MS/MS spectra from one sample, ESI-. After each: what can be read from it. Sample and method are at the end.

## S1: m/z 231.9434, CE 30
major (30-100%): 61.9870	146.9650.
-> Likely inorganic or metal-containing ion. tR 747 s.

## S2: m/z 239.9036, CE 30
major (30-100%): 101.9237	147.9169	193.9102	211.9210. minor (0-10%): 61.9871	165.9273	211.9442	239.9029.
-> Likely inorganic or metal-containing ion. tR 747 s.

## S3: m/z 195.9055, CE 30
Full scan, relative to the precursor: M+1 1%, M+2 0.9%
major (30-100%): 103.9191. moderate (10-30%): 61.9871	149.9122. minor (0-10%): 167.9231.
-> Likely inorganic or metal-containing ion. tR 747 s.

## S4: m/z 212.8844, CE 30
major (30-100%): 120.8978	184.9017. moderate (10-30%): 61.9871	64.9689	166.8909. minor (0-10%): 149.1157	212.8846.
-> Likely inorganic or metal-containing ion. tR 747 s.

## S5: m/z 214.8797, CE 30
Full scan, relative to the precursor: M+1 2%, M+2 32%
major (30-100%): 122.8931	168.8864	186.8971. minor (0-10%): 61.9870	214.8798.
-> Likely inorganic or metal-containing ion. tR 748 s.

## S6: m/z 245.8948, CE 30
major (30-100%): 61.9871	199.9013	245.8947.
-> Likely inorganic or metal-containing ion. This scan alone may not settle the call. tR 748 s.

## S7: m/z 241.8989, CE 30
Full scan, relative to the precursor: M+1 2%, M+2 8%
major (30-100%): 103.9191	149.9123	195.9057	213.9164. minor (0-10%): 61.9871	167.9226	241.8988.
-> Likely inorganic or metal-containing ion. tR 748 s.

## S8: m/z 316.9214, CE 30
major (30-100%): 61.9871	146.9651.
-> Likely inorganic or metal-containing ion. tR 748 s.

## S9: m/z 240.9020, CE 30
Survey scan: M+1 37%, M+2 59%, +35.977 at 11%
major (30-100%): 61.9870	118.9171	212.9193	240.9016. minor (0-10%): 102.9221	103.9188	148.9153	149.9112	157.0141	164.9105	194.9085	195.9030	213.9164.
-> Likely inorganic or metal-containing ion. tR 749 s.

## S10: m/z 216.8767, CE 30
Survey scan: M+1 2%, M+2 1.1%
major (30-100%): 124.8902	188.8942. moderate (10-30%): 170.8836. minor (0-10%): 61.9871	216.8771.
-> Likely inorganic or metal-containing ion. tR 749 s.

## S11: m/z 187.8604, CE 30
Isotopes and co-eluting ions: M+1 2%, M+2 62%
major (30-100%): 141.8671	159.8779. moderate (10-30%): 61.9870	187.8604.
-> Likely inorganic or metal-containing ion. tR 749 s.

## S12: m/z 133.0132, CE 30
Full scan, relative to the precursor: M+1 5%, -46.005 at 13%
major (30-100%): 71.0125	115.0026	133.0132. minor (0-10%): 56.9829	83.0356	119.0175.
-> Composition C4H5O5-; not identified further. This scan alone may not settle the call. tR 749 s.
Peaks:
  71.0125 C3H3O2- (CH2O3 lost)
  115.0026 C4H3O4- (H2O lost)
  133.0132 C4H5O5- precursor

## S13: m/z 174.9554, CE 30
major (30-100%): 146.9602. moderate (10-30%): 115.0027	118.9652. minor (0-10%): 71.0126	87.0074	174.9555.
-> Likely inorganic or metal-containing ion. tR 750 s.

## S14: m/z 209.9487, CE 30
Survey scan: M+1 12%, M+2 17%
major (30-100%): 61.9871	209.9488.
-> Likely inorganic or metal-containing ion. tR 750 s.

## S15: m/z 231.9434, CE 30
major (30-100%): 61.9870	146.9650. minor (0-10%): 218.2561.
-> Likely salt cluster ion: N3O9Na2-. tR 750 s.

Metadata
Organism: Arabidopsis thaliana
Instrument: Thermo Q Exactive HF hybrid Orbitrap
Run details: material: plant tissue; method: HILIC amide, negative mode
Project: Arabidopsis Nit1 knockout metabolomics
